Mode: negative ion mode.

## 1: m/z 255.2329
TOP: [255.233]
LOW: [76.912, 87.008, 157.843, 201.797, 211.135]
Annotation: Ion formula probably C16H31O2-. A better scan would help confirm this. RT 7.7 min. Collision energy 30.

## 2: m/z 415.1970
TOP: [59.014 [C2H3O2-]]
MID: [57.035 [C3H5O-], 87.009 [C3H3O3-], 294.870]
Annotation: Ion formula probably C20H31O9-. Estimated probability 0.79. The spectrum may be mixed. RT 7.7 min. Collision energy 30.

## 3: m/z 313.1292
TOP: [59.014 [C2H3O2-]]
HIGH: [87.009 [C3H3O3-], 91.022]
MID: [57.035 [C3H5O-], 143.072 [C7H11O3- (C8H10O4 lost)], 255.197, 313.127 [precursor]]
Annotation: Ion formula probably C15H21O7-. A better scan would help confirm this. Estimated probability 0.89. The spectrum may be mixed. RT 7.7 min. Collision energy 30.

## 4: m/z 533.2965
TOP: [59.014 [C2H3O2-], 97.066 [C6H9O-]]
HIGH: [362.809, 435.276 [C25H39O6- (CH6O5 lost)], 476.542]
Annotation: Ion formula probably C26H45O11-. Estimated probability 0.64. The spectrum may be mixed. RT 7.7 min. Collision energy 30.

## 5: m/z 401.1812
TOP: [59.014 [C2H3O2-]]
MID: [53.973, 113.061 [C6H9O2-], 134.887, 148.027]
Annotation: Ion formula probably C19H29O9-. Estimated probability 0.88. The spectrum may be mixed. RT 7.7 min. Collision energy 30.

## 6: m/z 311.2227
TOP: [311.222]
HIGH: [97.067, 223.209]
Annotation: Composition C18H31O4-; not identified further. A better scan would help confirm this. The spectrum may be mixed. RT 7.7 min. Collision energy 30.

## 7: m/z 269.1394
TOP: [59.014 [C2H3O2-]]
HIGH: [99.045 [C5H7O2- (C9H14O3 lost)]]
Annotation: Composition C14H21O5-; not identified further. A better scan would help confirm this. Estimated probability 0.92. The spectrum may be mixed. RT 7.7 min. Collision energy 30.

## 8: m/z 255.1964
TOP: [255.197 [precursor]]
LOW: [59.896, 87.009 [C3H3O3- (C12H24 lost)], 173.045, 211.133 [C12H19O3- (C3H8 lost)]]
Annotation: Ion formula probably C15H27O3-. Estimated probability 0.88. The spectrum may be mixed. RT 7.7 min. Collision energy 30.

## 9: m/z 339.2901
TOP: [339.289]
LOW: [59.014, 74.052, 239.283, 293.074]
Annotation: Ion formula probably C21H39O3-. A better scan would help confirm this. The spectrum may be mixed. RT 7.7 min. Collision energy 30.

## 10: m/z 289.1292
TOP: [59.014 [C2H3O2-]]
MID: [60.017, 87.009 [C3H3O3-], 97.066 [C6H9O- (C7H12O6 lost)], 228.975, 289.132 [precursor]]
LOW: [57.035 [C3H5O-], 58.006, 113.061 [C6H9O2- (C7H12O5 lost)]]
Annotation: Ion formula probably C13H21O7-. Estimated probability 0.80. The spectrum may be mixed. RT 7.7 min. Collision energy 30.

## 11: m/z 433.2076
TOP: [59.014 [C2H3O2-]]
HIGH: [87.009 [C3H3O3-]]
MID: [113.060 [C6H9O2-], 185.081, 260.893]
Annotation: Ion formula probably C20H33O10-. Estimated probability 0.75. RT 7.7 min. Collision energy 30.

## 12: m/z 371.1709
TOP: [59.014 [C2H3O2-]]
MID: [87.009 [C3H3O3-], 88.927, 133.067 [C9H9O-], 143.071 [C7H11O3-]]
Annotation: Ion formula probably C18H27O8-. Estimated probability 0.90. The spectrum may be mixed. RT 7.7 min. Collision energy 30.

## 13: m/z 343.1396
TOP: [59.014 [C2H3O2-]]
HIGH: [343.137 [precursor]]
MID: [87.009 [C3H3O3-], 129.055 [C6H9O3-], 265.958]
Annotation: Ion formula probably C16H23O8-. Estimated probability 0.85. The spectrum may be mixed. RT 7.7 min. Collision energy 30.

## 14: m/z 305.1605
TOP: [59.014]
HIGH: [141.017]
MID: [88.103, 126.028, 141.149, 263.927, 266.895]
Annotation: Ion formula probably C14H25O7-. A better scan would help confirm this. Some main peaks are unassigned, so the spectrum may be mixed. RT 7.7 min. Collision energy 30.

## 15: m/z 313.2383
TOP: [59.014 [C2H3O2-], 313.238 [precursor]]
MID: [87.009 [C3H3O3-], 91.022, 151.035, 202.054, 255.197 [C15H27O3- (C3H6O lost)], 264.773, 295.229]
Annotation: Ion formula probably C18H33O4-. Estimated probability 0.76. The spectrum may be mixed. RT 7.7 min. Collision energy 30.

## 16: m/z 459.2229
TOP: [59.014 [C2H3O2-]]
HIGH: [87.009 [C3H3O3-]]
MID: [57.035 [C3H5O-], 297.285]
Annotation: Ion formula probably C22H35O10-. A better scan would help confirm this. Estimated probability 0.83. The spectrum may be mixed. RT 7.7 min. Collision energy 30.

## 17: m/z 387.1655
TOP: [59.014 [C2H3O2-]]
MID: [87.009 [C3H3O3-], 152.110]
Annotation: Ion formula probably C18H27O9-. Estimated probability 0.87. The spectrum may be mixed. RT 7.7 min. Collision energy 30.

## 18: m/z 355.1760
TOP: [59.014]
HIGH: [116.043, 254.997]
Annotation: Ion formula probably C18H27O7-. A better scan would help confirm this. The spectrum may be mixed. RT 7.7 min. Collision energy 30.

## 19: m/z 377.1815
TOP: [59.014 [C2H3O2-], 97.066 [C6H9O-]]
HIGH: [67.940, 87.045 [C4H7O2-]]
Annotation: Ion formula probably C17H29O9-. Estimated probability 0.85. The spectrum may be mixed. RT 7.7 min. Collision energy 30.

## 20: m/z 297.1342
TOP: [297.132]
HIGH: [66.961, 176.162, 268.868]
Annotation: Composition C15H21O6-; not identified further. A better scan would help confirm this. The spectrum may be mixed. RT 7.7 min. Collision energy 30.

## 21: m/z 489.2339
TOP: [59.014 [C2H3O2-]]
HIGH: [69.989, 87.009 [C3H3O3-], 139.049, 357.758]
Annotation: Ion formula probably C23H37O11-. A better scan would help confirm this. Estimated probability 0.70. The spectrum may be mixed. RT 7.7 min. Collision energy 30.

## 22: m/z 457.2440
TOP: [59.014 [C2H3O2-]]
MID: [63.046, 87.009 [C3H3O3-], 118.915, 189.083, 392.736]
Annotation: Ion formula probably C23H37O9-. A better scan would help confirm this. Estimated probability 0.71. The spectrum may be mixed. RT 7.7 min. Collision energy 30.

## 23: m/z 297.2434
TOP: [297.243 [precursor]]
LOW: [57.034 [C3H5O-], 59.014 [C2H3O2-], 73.029 [C3H5O2-], 87.009 [C3H3O3-], 97.066 [C6H9O-], 121.029, 215.093, 253.181 [C15H25O3- (C3H8 lost)], 253.217 [C16H29O2- (C2H4O lost)]]
Annotation: Ion C18H33O3-, likely [M-H]- of C18H34O3; structure open. Estimated probability 0.80. RT 7.8 min. Collision energy 30.

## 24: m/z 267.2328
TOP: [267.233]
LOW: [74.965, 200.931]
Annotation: Composition C17H31O2-; not identified further. A better scan would help confirm this. RT 7.8 min. Collision energy 30.

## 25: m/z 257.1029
TOP: [257.104 [precursor]]
HIGH: [87.009 [C3H3O3- (C9H14O3 lost)], 153.093 [C9H13O2- (C3H4O4 lost)], 155.072 [C8H11O3- (C4H6O3 lost)], 213.115]
MID: [98.987, 217.993, 239.093 [C12H15O5- (H2O lost)]]
Annotation: Composition C12H17O6-; not identified further. A better scan would help confirm this. Estimated probability 0.94. The spectrum may be mixed. RT 7.8 min. Collision energy 30.

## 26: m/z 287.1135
TOP: [59.014 [C2H3O2-]]
MID: [203.973, 227.974, 287.114 [precursor]]
LOW: [73.030 [C3H5O2-], 87.009 [C3H3O3-]]
Annotation: Ion formula probably C13H19O7-. Estimated probability 0.56. The spectrum may be mixed. RT 7.8 min. Collision energy 30.

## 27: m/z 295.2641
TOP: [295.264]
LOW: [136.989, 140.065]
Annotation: Composition C19H35O2-; not identified further. A better scan would help confirm this. The spectrum may be mixed. RT 7.8 min. Collision energy 30.

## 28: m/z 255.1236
TOP: [87.009 [C3H3O3- (C10H16O2 lost)], 255.124 [precursor]]
HIGH: [109.850, 173.046 [C7H9O5- (C6H10 lost)]]
Annotation: Ion formula probably C13H19O5-. A better scan would help confirm this. Estimated probability 0.87. The spectrum may be mixed. RT 7.8 min. Collision energy 30.

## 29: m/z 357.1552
TOP: [59.014 [C2H3O2-]]
HIGH: [87.009 [C3H3O3-]]
MID: [59.905, 129.009]
Annotation: Ion formula probably C17H25O8-. Estimated probability 0.75. The spectrum may be mixed. RT 7.8 min. Collision energy 30.

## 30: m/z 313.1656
TOP: [59.014 [C2H3O2-]]
HIGH: [87.009 [C3H3O3-], 313.168 [precursor]]
MID: [54.911, 56.027, 77.044, 100.859]
Annotation: Ion formula probably C16H25O6-. A better scan would help confirm this. Estimated probability 0.88. The spectrum may be mixed. RT 7.8 min. Collision energy 30.

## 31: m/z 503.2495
TOP: [59.014 [C2H3O2-]]
HIGH: [57.035 [C3H5O-], 87.009 [C3H3O3-], 97.974, 113.061 [C6H9O2-]]
MID: [76.054]
Annotation: Ion formula probably C24H39O11-. This ion alone may not settle the call. Estimated probability 0.69. The spectrum may be mixed. RT 7.8 min. Collision energy 30.

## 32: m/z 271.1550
TOP: [59.014 [C2H3O2-], 87.009 [C3H3O3- (C11H20O2 lost)]]
HIGH: [60.001, 66.078, 73.030 [C3H5O2- (C11H18O3 lost)], 93.883, 271.158 [precursor]]
Annotation: Ion formula probably C14H23O5-. Estimated probability 0.71. The spectrum may be mixed. RT 7.8 min. Collision energy 30.

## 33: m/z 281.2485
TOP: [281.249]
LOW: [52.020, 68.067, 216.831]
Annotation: Composition C18H33O2-; not identified further. A better scan would help confirm this. RT 7.8 min. Collision energy 30.

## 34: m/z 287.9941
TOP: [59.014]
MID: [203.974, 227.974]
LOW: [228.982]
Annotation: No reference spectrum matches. Tentative formulas, best first: C8H8N3O5P2- (score 0.70, explains 79%); C6H11NO8PS- (score 0.26, explains 79%). If right, neutral C8H9N3O5P2, [M-H]-. Assuming C8H8N3O5P2-: main product ions: 227.974 C6H4N3O3P2-, 203.974 C4H4N3O3P2-, 59.014 C2H3O2-. Neutral losses: C2H4O2 to 227.974. RT 7.8 min. Collision energy 30.

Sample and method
Organism: Caenorhabditis elegans
Mass spectrometer: Thermo Orbitrap ID-X Tribrid
Time: day 1 adult
Genotype: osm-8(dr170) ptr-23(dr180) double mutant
Method: negative mode lipidomics, C18
Medium: NGM plates with OP50, 51 mM NaCl
Material: whole worms (day 1 adults)
This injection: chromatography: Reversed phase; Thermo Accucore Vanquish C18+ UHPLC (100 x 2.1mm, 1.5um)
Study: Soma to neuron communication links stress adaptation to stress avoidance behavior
